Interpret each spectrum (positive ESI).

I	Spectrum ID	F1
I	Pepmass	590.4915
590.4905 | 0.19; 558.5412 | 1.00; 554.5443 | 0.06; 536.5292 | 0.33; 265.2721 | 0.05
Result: Tentative composition C35H69KNO3+. Another ion of the same compound would help confirm this. Some main peaks are unassigned, so the spectrum may be mixed. It comes off at 429 s.

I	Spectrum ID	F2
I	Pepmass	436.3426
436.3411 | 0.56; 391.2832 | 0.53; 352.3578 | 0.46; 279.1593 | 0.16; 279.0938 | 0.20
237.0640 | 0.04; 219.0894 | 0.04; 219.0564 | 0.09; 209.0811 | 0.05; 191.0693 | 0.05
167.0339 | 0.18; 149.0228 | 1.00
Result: Tentative composition C26H46NO4+. Estimated probability 0.54. It comes off at 419 s.
Peaks:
149.0228: C8H5O3+
167.0339: C8H7O4+
191.0693: C11H11O3+
209.0811: C11H13O4+
279.1593: C16H23O4+
352.3578: C23H46NO+ (C3O3 lost)
391.2832: C24H39O4+ (C2H7N lost)
436.3411: C26H46NO4+ (precursor)

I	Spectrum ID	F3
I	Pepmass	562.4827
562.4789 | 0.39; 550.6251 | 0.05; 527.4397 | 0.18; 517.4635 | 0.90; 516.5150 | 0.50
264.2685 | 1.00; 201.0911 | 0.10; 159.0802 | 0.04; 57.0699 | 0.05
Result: Tentative composition C35H64NO4+. Estimated probability 0.54. It comes off at 431 s.
Peaks:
57.0699: C4H9+
159.0802: C11H11O+
201.0911: C13H13O2+
264.2685: C18H34N+
517.4635: C34H61O3+ (CH3NO lost)
562.4789: C35H64NO4+ (precursor)

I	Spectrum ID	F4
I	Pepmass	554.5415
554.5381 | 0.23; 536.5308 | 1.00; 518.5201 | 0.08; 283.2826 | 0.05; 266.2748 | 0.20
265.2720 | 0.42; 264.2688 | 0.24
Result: Tentative composition C35H70NO3+. What was isolated is the M+2 isotope of that ion. It comes off at 428 s.

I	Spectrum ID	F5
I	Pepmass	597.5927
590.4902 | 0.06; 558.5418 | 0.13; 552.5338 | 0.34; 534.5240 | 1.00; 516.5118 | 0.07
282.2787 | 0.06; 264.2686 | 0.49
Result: Probably Cer 37:1;O2, C37H73NO3, as [M+NH4]+. Estimated probability 0.81. It comes off at 429 s.
Peaks:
264.2686: C18H34N+
282.2787: C18H36NO+
516.5118: C35H66NO+ (C2H11NO2 lost)
534.5240: C35H68NO2+ (C2H9NO lost)
552.5338: C35H70NO3+ (C2H7N lost)

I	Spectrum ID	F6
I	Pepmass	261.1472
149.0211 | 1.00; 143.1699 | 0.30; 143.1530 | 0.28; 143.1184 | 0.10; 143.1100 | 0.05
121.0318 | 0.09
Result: Tentative composition C16H21O3+. Another ion of the same compound would help confirm this. Some main peaks are unassigned, so the spectrum may be mixed. It comes off at 415 s.

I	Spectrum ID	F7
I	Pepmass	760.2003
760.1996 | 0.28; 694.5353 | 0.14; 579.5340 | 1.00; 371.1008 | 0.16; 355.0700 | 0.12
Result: Reads as siloxane background ion. This scan alone may not settle the call. Estimated probability 0.93. It comes off at 407 s.

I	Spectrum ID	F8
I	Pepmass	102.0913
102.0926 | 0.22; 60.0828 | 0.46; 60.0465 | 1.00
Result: Tentative composition C5H12NO+. Some main peaks are unassigned, so the spectrum may be mixed. It comes off at 425 s.

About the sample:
Run details: run type: pooled QC
Title: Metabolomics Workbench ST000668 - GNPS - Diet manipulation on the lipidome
Tags: Metabolomics Workbench, ST000668, MS analysis
